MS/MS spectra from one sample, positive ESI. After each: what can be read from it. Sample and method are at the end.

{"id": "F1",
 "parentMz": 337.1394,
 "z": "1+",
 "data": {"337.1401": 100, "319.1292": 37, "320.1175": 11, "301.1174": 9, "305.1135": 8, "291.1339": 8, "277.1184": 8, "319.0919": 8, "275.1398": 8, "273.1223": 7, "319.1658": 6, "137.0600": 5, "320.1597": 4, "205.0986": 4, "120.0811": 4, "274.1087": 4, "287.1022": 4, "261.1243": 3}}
Likely formula C16H20N2O6 ([M+H]+, ion C16H21N2O6+). tR 136 s.
Fragment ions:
- 120.0811 C8H10N+
- 137.0600 C8H9O2+
- 261.1243 C14H17N2O3+ (loss of C2H4O3)
- 275.1398 C15H19N2O3+ (loss of CH2O3)
- 277.1184 C14H17N2O4+ (loss of C2H4O2)
- 287.1022 C15H15N2O4+ (loss of CH6O2)
- 291.1339 C15H19N2O4+ (loss of CH2O2)
- 305.1135 C15H17N2O5+ (loss of CH4O)
- 319.1292 C16H19N2O5+ (loss of H2O)
- 337.1401 C16H21N2O6+ (precursor)

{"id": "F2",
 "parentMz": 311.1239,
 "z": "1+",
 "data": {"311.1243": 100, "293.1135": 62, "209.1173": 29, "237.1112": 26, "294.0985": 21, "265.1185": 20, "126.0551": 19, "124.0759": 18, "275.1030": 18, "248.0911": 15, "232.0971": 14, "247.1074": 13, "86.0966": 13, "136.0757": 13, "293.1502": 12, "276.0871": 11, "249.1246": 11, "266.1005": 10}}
Likely formula C14H18N2O6 ([M+H]+, ion C14H19N2O6+). tR 96 s.
Fragment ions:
- 86.0966 C5H12N+
- 124.0759 C7H10NO+ (loss of C7H9NO5)
- 126.0551 C6H8NO2+ (loss of C8H11NO4)
- 136.0757 C8H10NO+ (loss of C6H9NO5)
- 209.1173 C12H17O3+ (loss of C2H2N2O3)
- 232.0971 C13H14NO3+ (loss of CH5NO3)
- 247.1074 C13H15N2O3+ (loss of CH2O2 + H2O)
- 248.0911 C13H14NO4+ (loss of CH5NO2)
- 249.1246 C13H17N2O3+ (loss of CH2O3)
- 265.1185 C13H17N2O4+ (loss of CH2O2)
- 275.1030 C14H15N2O4+ (loss of 2 H2O)
- 276.0871 C14H14NO5+ (loss of H2O + NH3)
- 293.1135 C14H17N2O5+ (loss of H2O)
- 294.0985 C14H16NO6+ (loss of NH3)
- 311.1243 C14H19N2O6+ (precursor)

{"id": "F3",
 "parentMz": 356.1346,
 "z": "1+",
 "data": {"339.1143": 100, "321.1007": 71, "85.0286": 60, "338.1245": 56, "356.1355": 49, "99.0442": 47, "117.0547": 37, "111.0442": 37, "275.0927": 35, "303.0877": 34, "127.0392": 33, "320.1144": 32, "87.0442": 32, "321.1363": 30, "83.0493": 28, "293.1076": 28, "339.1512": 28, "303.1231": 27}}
Ion formula C16H22NO8+; adduct and structure open. tR 141 s.
Fragment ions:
- 83.0493 C5H7O+
- 85.0286 C4H5O2+
- 87.0442 C4H7O2+
- 99.0442 C5H7O2+
- 111.0442 C6H7O2+
- 117.0547 C5H9O3+
- 127.0392 C6H7O3+
- 275.0927 C15H15O5+ (loss of CH7NO3)
- 338.1245 C16H20NO7+ (loss of H2O)
- 356.1355 C16H22NO8+ (precursor)

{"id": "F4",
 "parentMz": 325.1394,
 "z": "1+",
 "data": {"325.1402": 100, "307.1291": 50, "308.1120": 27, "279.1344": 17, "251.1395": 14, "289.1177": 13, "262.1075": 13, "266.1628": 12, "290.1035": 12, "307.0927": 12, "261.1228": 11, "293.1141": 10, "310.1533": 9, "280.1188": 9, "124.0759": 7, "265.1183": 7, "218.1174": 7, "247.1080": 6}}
Likely formula C15H20N2O6 ([M+H]+, ion C15H21N2O6+). tR 139 s.
Fragment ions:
- 124.0759 C7H10NO+
- 218.1174 C13H16NO2+ (loss of C2H5NO4)
- 247.1080 C13H15N2O3+ (loss of C2H6O3)
- 251.1395 C13H19N2O3+ (loss of C2H2O3)
- 261.1228 C14H17N2O3+ (loss of CH2O2 + H2O)
- 262.1075 C14H16NO4+ (loss of CH5NO2)
- 265.1183 C13H17N2O4+ (loss of C2H4O2)
- 279.1344 C14H19N2O4+ (loss of CH2O2)
- 280.1188 C14H18NO5+ (loss of CH3NO)
- 289.1177 C15H17N2O4+ (loss of 2 H2O)
- 290.1035 C15H16NO5+ (loss of H2O + NH3)
- 293.1141 C14H17N2O5+ (loss of CH4O)
- 307.1291 C15H19N2O5+ (loss of H2O)
- 325.1402 C15H21N2O6+ (precursor)

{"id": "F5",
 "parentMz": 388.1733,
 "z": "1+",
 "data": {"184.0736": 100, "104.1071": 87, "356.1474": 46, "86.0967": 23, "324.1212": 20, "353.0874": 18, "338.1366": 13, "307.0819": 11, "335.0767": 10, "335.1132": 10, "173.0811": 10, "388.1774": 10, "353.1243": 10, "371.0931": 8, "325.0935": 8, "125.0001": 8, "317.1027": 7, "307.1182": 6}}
Likely formula C14H30NO9P ([M+H]+, ion C14H31NO9P+). tR 105 s.
Fragment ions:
- 86.0967 C5H12N+
- 104.1071 C5H14NO+
- 125.0001 C2H6O4P+
- 173.0811 C8H13O4+
- 184.0736 C5H15NO4P+
- 324.1212 C12H23NO7P+ (loss of C2H8O2)
- 338.1366 C13H25NO7P+ (loss of CH6O2)
- 356.1474 C13H27NO8P+ (loss of CH4O)
- 388.1774 C14H31NO9P+ (precursor)

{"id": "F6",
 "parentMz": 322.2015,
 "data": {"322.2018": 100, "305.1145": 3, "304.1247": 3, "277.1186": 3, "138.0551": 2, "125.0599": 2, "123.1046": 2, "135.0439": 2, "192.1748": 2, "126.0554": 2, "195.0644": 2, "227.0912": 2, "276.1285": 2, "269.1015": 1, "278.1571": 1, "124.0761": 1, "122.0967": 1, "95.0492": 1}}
Ion formula probably C18H28NO4+. tR 108 s.
Fragment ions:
- 95.0492 C6H7O+
- 122.0967 C8H12N+
- 124.0761 C7H10NO+ (loss of C11H18O3)
- 125.0599 C7H9O2+ (loss of C11H19NO2)
- 126.0554 C6H8NO2+ (loss of C12H20O2)
- 135.0439 C8H7O2+ (loss of C10H21NO2)
- 138.0551 C7H8NO2+ (loss of C11H20O2)
- 192.1748 C13H22N+ (loss of C5H6O4)
- 195.0644 C10H11O4+ (loss of C8H17N)
- 322.2018 C18H28NO4+ (precursor)

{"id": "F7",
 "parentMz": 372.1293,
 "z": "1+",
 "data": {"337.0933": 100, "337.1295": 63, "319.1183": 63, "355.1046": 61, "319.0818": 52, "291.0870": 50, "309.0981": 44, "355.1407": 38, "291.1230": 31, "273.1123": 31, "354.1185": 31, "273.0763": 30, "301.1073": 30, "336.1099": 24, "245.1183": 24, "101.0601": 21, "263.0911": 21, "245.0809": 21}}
Ion formula C16H22NO9+; adduct and structure open. tR 140 s.
Fragment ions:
- 101.0601 C5H9O2+
- 245.0809 C14H13O4+ (loss of C2H9NO5)
- 245.1183 C15H17O3+ (loss of CH5NO6)
- 263.0911 C14H15O5+ (loss of C2H7NO4)
- 273.0763 C15H13O5+ (loss of CH9NO4)
- 291.0870 C15H15O6+ (loss of CH7NO3)
- 309.0981 C15H17O7+ (loss of CH5NO2)
- 319.0818 C16H15O7+ (loss of 2 H2O + NH3)
- 354.1185 C16H20NO8+ (loss of H2O)

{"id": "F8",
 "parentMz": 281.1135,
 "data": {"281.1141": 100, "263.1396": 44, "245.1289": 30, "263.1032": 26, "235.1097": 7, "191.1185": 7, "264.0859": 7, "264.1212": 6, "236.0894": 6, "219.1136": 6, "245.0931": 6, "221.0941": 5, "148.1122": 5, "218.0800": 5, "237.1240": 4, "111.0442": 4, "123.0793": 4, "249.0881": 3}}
Ion formula probably C13H17N2O5+. This spectrum alone may not be enough to confirm it. tR 99 s.

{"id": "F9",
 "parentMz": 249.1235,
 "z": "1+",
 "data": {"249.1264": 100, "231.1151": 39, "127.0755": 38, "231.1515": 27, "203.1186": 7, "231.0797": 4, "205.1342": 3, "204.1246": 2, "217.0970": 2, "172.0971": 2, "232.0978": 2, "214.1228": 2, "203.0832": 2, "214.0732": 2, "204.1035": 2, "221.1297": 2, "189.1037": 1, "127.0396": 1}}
Neutral losses: CH2O2 to 203.1186. Small ions: 127.0755 C7H11O2+. tR 133 s.

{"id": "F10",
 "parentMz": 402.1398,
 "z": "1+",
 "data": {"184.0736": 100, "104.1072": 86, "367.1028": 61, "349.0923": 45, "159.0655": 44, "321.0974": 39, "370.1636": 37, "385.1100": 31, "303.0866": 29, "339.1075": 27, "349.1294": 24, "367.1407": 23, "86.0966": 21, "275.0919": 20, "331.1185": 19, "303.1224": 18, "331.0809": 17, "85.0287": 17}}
Neutral losses: H2O + NH3 to 367.1028. Tentative formulas, best first: C17H24NO10+ 0.85. Assuming C17H24NO10+: main product ions: 367.1028 C17H19O9+, 349.0923 C17H17O8+, 339.1075 C16H19O8+, 331.0809 C17H15O7+, 321.0974 C16H17O7+, 303.0866 C16H15O6+, 275.0919 C15H15O5+, 159.0655 C7H11O4+, 85.0287 C4H5O2+. tR 139 s.

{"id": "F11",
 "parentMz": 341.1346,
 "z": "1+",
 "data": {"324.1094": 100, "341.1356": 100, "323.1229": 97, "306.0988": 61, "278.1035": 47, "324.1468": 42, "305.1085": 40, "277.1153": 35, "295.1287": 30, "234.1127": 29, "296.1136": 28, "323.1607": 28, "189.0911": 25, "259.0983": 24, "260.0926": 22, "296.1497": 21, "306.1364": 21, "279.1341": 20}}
Ion formula C15H21N2O7+; adduct and structure open. tR 160 s.
Fragment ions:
- 189.0911 C12H13O2+ (loss of C3H8N2O5)
- 234.1127 C13H16NO3+ (loss of C2H5NO4)
- 260.0926 C14H14NO4+ (loss of CH7NO3)
- 278.1035 C14H16NO5+ (loss of CH5NO2)
- 279.1341 C14H19N2O4+ (loss of CH2O3)
- 295.1287 C14H19N2O5+ (loss of CH2O2)
- 296.1136 C14H18NO6+ (loss of CH3NO)
- 341.1356 C15H21N2O7+ (precursor)

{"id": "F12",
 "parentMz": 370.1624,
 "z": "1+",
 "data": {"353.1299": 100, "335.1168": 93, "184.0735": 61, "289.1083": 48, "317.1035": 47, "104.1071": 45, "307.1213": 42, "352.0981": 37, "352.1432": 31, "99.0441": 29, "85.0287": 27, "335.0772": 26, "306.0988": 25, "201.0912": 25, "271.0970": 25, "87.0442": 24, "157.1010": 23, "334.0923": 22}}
Ion formula probably C14H29NO8P+. tR 147 s.
Fragment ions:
- 85.0287 C4H5O2+
- 87.0442 C4H7O2+
- 99.0441 C5H7O2+
- 104.1071 C5H14NO+
- 157.1010 C12H13+
- 184.0735 C5H15NO4P+ (loss of C9H14O4)
- 201.0912 C13H13O2+ (loss of CH16NO6P)
- 271.0970 C12H18NO4P+•
- 289.1083 C12H20NO5P+•

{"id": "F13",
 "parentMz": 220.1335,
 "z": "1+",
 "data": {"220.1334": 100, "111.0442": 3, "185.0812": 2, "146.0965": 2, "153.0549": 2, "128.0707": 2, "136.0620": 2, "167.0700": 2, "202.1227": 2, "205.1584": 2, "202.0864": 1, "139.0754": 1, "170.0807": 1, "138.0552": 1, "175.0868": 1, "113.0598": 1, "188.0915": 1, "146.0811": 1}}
Ion formula probably C13H18NO2+. tR 125 s.
Fragment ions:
- 111.0442 C6H7O2+ (loss of C7H11N)
- 113.0598 C6H9O2+ (loss of C7H9N)
- 128.0707 C6H10NO2+ (loss of C7H8)
- 138.0552 C7H8NO2+ (loss of C6H10)
- 139.0754 C8H11O2+ (loss of C5H7N)
- 146.0965 C10H12N+ (loss of C3H6O2)
- 202.1227 C13H16NO+ (loss of H2O)
- 220.1334 C13H18NO2+ (precursor)

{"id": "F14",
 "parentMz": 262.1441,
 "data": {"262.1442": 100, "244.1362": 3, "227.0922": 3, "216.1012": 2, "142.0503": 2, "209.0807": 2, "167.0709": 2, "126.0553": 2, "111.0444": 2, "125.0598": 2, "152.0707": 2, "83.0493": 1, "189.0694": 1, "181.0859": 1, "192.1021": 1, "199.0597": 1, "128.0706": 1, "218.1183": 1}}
Ion formula probably C15H20NO3+. tR 97 s.
Fragment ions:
- 83.0493 C5H7O+ (loss of C10H13NO2)
- 111.0444 C6H7O2+ (loss of C9H13NO)
- 125.0598 C7H9O2+ (loss of C8H11NO)
- 126.0553 C6H8NO2+ (loss of C9H12O)
- 128.0706 C6H10NO2+ (loss of C9H10O)
- 142.0503 C6H8NO3+ (loss of C9H12)
- 152.0707 C8H10NO2+ (loss of C7H10O)
- 167.0709 C9H11O3+ (loss of C6H9N)
- 181.0859 C10H13O3+ (loss of C5H7N)
- 192.1021 C11H14NO2+ (loss of C4H6O)
- 216.1012 C13H14NO2+ (loss of C2H6O)
- 218.1183 C13H16NO2+ (loss of C2H4O)
- 262.1442 C15H20NO3+ (precursor)

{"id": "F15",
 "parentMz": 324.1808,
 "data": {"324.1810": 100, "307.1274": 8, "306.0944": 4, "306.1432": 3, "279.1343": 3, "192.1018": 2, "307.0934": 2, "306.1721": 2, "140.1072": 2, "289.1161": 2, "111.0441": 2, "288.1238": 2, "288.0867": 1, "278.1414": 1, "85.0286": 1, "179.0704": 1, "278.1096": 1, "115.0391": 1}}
Ion formula C17H26NO5+; adduct and structure open. This ion alone may not settle the call. tR 90 s.

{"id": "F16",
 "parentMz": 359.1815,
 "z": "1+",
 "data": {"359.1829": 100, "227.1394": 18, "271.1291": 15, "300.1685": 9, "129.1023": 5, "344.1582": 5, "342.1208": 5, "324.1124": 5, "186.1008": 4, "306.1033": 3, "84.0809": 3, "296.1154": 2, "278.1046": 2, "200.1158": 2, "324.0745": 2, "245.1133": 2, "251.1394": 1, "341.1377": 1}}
Ion formula probably C16H27N2O7+. This scan alone may not settle the call. tR 123 s.
Fragment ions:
- 84.0809 C5H10N+
- 129.1023 C6H13N2O+
- 227.1394 C11H19N2O3+ (loss of C5H8O4)
- 245.1133 C10H17N2O5+ (loss of C6H10O2)
- 251.1394 C13H19N2O3+ (loss of C3H8O4)
- 271.1291 C12H19N2O5+ (loss of C4H8O2)
- 300.1685 C14H24N2O5+•
- 344.1582 C15H24N2O7+•
- 359.1829 C16H27N2O7+ (precursor)

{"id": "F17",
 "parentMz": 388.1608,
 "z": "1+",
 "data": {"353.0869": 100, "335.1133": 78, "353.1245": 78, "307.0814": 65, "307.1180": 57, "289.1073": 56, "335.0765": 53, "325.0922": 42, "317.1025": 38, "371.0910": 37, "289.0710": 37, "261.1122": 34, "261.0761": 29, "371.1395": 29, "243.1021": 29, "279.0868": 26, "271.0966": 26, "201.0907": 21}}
Likely formula C17H22O9 ([M+NH4]+, ion C17H26NO9+). tR 138 s.
Fragment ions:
- 201.0907 C13H13O2+ (loss of C4H13NO7)
- 243.1021 C15H15O3+ (loss of C2H11NO6)
- 261.0761 C14H13O5+ (loss of C3H13NO4)
- 261.1122 C15H17O4+ (loss of C2H9NO5)
- 271.0966 C16H15O4+ (loss of CH11NO5)
- 279.0868 C14H15O6+ (loss of C3H11NO3)
- 289.0710 C15H13O6+ (loss of C2H13NO3)
- 289.1073 C16H17O5+ (loss of CH9NO4)
- 307.0814 C15H15O7+ (loss of C2H11NO2)
- 307.1180 C16H19O6+ (loss of CH7NO3)
- 317.1025 C17H17O6+ (loss of H9NO3)
- 325.0922 C15H17O8+ (loss of C2H9NO)
- 335.1133 C17H19O7+ (loss of 2 H2O + NH3)
- 353.1245 C17H21O8+ (loss of H2O + NH3)

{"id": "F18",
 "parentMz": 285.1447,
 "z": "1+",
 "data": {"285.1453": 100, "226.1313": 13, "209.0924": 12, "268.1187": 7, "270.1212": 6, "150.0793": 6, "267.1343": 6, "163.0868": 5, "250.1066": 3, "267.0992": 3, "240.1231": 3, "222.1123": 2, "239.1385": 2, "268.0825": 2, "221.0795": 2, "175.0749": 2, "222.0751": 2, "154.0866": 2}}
[M+H]+ of C13H20N2O5; a weak lead is Palythene, CC=CNC1=C(OC)C(=NCC(=O)O)CC(O)(CO)C1 or something close to it. tR 137 s.
Fragment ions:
- 150.0793 C8H10N2O+•
- 154.0866 C8H12NO2+ (loss of C5H9NO3)
- 163.0868 C9H11N2O+ (loss of C4H10O4)
- 175.0749 C11H11O2+ (loss of C2H10N2O3)
- 209.0924 C10H13N2O3+ (loss of C3H8O2)
- 222.1123 C12H16NO3+ (loss of CH5NO2)
- 226.1313 C11H18N2O3+•
- 239.1385 C12H19N2O3+ (loss of CH2O2)
- 240.1231 C12H18NO4+ (loss of CH3NO)
- 267.1343 C13H19N2O4+ (loss of H2O)
- 268.1187 C13H18NO5+ (loss of NH3)
- 270.1212 C12H18N2O5+•
- 285.1453 C13H21N2O5+ (precursor)
Candidates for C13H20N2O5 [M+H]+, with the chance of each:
- 0.28 Palythene, CC=CNC1=C(OC)C(=NCC(=O)O)CC(O)(CO)C1
- 0.72 something else

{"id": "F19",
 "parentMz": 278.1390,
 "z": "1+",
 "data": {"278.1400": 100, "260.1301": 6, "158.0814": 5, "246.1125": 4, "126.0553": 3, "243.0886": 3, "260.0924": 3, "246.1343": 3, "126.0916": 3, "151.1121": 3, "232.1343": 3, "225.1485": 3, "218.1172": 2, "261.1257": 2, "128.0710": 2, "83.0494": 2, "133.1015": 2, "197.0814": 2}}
Ion formula C15H20NO4+; adduct and structure open. tR 109 s.
Fragment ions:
- 83.0494 C5H7O+ (loss of C10H13NO3)
- 126.0553 C6H8NO2+ (loss of C9H12O2)
- 126.0916 C7H12NO+ (loss of C8H8O3)
- 128.0710 C6H10NO2+ (loss of C9H10O2)
- 151.1121 C10H15O+ (loss of C5H5NO3)
- 158.0814 C7H12NO3+ (loss of C8H8O)
- 197.0814 C10H13O4+ (loss of C5H7N)
- 218.1172 C13H16NO2+ (loss of C2H4O2)
- 232.1343 C14H18NO2+ (loss of CH2O2)
- 246.1125 C14H16NO3+ (loss of CH4O)
- 278.1400 C15H20NO4+ (precursor)

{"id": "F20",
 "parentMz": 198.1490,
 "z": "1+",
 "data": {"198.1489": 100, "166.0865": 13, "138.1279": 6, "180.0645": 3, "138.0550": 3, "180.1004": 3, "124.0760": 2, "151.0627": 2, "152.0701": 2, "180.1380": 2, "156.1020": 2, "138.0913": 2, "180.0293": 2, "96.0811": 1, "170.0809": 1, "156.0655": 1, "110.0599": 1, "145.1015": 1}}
Ion formula C11H20NO2+; adduct and structure open. tR 100 s.

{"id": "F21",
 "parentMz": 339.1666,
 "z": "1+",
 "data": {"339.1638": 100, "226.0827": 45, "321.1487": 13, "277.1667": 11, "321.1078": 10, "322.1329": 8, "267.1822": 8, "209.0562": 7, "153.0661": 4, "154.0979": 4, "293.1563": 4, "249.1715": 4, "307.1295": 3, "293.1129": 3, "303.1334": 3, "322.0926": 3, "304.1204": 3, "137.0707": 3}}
Small ions: 154.0979 C7H12N3O+, 153.0661 C7H9N2O2+, 137.0707 C7H9N2O+. Tentative formulas, best first: C15H23N4O5+ 0.28. tR 149 s.

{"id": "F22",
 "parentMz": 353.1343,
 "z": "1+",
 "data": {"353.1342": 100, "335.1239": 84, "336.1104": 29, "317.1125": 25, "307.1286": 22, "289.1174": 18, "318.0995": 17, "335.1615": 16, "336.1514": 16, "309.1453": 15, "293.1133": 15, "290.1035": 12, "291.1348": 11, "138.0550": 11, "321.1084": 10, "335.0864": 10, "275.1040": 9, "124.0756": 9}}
Ion formula C16H21N2O7+; adduct and structure open. This scan alone may not settle the call. tR 136 s.
Fragment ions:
- 124.0756 C7H10NO+
- 138.0550 C7H8NO2+
- 290.1035 C15H16NO5+ (loss of CH5NO2)
- 291.1348 C15H19N2O4+ (loss of CH2O3)
- 293.1133 C14H17N2O5+ (loss of C2H4O2)
- 307.1286 C15H19N2O5+ (loss of CH2O2)
- 309.1453 C15H21N2O5+ (loss of CO2)
- 321.1084 C15H17N2O6+ (loss of CH4O)
- 335.1239 C16H19N2O6+ (loss of H2O)
- 353.1342 C16H21N2O7+ (precursor)

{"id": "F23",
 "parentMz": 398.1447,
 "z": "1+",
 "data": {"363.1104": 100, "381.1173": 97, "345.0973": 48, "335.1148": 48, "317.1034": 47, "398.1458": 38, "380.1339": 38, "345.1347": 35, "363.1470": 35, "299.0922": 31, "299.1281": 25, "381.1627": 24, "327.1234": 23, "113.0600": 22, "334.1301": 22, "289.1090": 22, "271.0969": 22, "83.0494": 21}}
Ion formula C18H24NO9+; adduct and structure open. tR 160 s.

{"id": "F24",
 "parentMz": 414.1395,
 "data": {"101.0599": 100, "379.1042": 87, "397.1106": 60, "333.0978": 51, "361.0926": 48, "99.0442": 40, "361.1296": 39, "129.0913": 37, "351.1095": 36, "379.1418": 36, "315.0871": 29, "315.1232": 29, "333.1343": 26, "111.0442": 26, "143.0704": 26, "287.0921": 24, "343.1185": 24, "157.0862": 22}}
Likely formula C18H20O10 ([M+NH4]+, ion C18H24NO10+). tR 144 s.
Fragment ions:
- 99.0442 C5H7O2+
- 101.0599 C5H9O2+
- 111.0442 C6H7O2+
- 129.0913 C7H13O2+
- 143.0704 C7H11O3+
- 157.0862 C8H13O3+
- 287.0921 C16H15O5+ (loss of C2H9NO5)
- 315.0871 C17H15O6+ (loss of CH9NO4)
- 333.0978 C17H17O7+ (loss of CH7NO3)
- 361.0926 C18H17O8+ (loss of 2 H2O + NH3)

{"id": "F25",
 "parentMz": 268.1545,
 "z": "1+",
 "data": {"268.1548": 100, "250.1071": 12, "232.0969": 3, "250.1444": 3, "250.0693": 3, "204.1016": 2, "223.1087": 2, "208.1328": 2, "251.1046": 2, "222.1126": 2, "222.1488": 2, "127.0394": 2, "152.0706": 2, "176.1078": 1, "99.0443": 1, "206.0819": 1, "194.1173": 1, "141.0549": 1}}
Ion formula C14H22NO4+; adduct and structure open. tR 106 s.

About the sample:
Source given for the study: Ocean Environmental Samples
MS platform: Q Exactive
Method: Q Exactive
Setting: ocean, CCE P2107 cruise
Project: 220420 CCEP2107JA EnvMetabOrbi
MassIVE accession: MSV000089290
